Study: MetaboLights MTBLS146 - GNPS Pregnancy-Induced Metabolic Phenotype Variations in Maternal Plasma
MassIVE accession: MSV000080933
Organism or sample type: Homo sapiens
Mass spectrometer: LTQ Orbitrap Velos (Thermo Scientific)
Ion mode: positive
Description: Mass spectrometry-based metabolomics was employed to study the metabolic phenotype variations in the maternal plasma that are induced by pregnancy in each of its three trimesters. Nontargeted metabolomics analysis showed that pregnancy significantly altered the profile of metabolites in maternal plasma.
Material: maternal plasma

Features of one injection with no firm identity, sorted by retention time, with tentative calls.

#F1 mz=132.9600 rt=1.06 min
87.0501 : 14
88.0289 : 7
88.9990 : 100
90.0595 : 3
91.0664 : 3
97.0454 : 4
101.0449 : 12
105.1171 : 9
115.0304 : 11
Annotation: Likely inorganic or metal-containing ion. A better scan would help confirm this.

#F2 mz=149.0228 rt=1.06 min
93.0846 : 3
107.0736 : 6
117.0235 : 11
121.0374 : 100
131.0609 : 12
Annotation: Best ion formula, uncertain: C8H5O3+. A better scan would help confirm this. Much of the strong signal is not assigned to this ion.

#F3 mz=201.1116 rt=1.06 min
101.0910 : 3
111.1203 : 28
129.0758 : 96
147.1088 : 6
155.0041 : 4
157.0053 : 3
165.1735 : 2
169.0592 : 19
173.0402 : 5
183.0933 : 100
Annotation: Best ion formula, uncertain: C10H17O4+. A better scan would help confirm this. Much of the strong signal is not assigned to this ion.

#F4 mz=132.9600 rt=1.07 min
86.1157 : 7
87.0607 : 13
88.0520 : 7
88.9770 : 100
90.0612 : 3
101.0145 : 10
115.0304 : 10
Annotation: Likely inorganic or metal-containing ion. A better scan would help confirm this.

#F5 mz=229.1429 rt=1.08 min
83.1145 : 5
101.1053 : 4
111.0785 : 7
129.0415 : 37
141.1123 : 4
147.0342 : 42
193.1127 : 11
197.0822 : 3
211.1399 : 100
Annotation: The ion is C12H21O4+. A better scan would help confirm this. Much of the strong signal is not assigned to this ion.

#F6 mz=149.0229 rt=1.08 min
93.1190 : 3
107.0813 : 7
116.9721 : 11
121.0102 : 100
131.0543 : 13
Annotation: Best ion formula, uncertain: C8H5O3+. A better scan would help confirm this. Much of the strong signal is not assigned to this ion.

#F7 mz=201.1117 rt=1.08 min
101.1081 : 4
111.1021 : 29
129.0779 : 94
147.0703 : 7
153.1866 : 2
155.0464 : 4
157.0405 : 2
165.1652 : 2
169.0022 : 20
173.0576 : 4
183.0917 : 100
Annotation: Best ion formula, uncertain: C10H17O4+. A better scan would help confirm this. Much of the strong signal is not assigned to this ion.

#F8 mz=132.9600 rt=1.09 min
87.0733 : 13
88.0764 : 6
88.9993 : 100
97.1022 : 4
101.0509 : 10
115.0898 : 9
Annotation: Likely inorganic or metal-containing ion. A better scan would help confirm this.

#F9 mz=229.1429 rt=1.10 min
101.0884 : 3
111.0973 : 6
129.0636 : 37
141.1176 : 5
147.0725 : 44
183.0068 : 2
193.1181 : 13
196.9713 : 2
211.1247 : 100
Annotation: Likely formula C12H20O4 ([M+H]+, ion C12H21O4+). Much of the strong signal is not assigned to this ion.

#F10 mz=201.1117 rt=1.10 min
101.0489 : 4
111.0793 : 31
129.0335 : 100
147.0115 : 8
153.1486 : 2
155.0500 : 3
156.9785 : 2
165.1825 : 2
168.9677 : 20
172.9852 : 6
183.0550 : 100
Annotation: Best ion formula, uncertain: C10H17O4+. A better scan would help confirm this. Much of the strong signal is not assigned to this ion.

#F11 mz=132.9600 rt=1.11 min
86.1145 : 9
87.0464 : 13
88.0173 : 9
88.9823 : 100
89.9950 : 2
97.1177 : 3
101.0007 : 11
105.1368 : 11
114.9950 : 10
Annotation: Likely inorganic or metal-containing ion. A better scan would help confirm this.

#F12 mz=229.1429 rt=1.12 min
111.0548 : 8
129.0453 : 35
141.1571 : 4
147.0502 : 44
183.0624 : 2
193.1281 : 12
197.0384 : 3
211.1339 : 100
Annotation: Best ion formula, uncertain: C12H21O4+. A better scan would help confirm this.
Fragment ions: 211.1339: C12H19O3+ (H2O lost)

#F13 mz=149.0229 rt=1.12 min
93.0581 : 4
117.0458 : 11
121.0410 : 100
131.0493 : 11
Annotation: Best ion formula, uncertain: C8H5O3+. A better scan would help confirm this. Much of the strong signal is not assigned to this ion.

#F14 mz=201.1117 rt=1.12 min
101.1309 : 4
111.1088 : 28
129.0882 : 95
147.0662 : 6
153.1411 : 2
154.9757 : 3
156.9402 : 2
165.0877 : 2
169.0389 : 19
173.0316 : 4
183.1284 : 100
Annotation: Best ion formula, uncertain: C10H17O4+. A better scan would help confirm this. Much of the strong signal is not assigned to this ion.

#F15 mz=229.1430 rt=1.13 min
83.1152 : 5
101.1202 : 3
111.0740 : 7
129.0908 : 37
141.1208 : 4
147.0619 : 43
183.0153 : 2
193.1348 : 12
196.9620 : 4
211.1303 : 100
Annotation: Best ion formula, uncertain: C12H21O4+. A better scan would help confirm this.

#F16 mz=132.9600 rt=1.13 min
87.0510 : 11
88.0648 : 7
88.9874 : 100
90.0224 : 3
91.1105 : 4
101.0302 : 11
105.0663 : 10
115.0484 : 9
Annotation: Likely inorganic or metal-containing ion. A better scan would help confirm this.

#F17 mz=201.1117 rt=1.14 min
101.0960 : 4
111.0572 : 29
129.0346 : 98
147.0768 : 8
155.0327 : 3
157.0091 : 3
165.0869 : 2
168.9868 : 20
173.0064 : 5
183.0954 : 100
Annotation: Best ion formula, uncertain: C10H17O4+. A better scan would help confirm this. Much of the strong signal is not assigned to this ion.

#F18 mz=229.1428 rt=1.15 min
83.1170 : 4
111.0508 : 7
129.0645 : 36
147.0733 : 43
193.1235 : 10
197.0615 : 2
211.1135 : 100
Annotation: Best ion formula, uncertain: C12H21O4+. A better scan would help confirm this. Much of the strong signal is not assigned to this ion.

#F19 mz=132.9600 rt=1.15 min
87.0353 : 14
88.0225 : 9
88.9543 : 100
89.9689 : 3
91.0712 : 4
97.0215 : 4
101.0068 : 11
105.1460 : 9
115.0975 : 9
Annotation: Likely inorganic or metal-containing ion. A better scan would help confirm this.
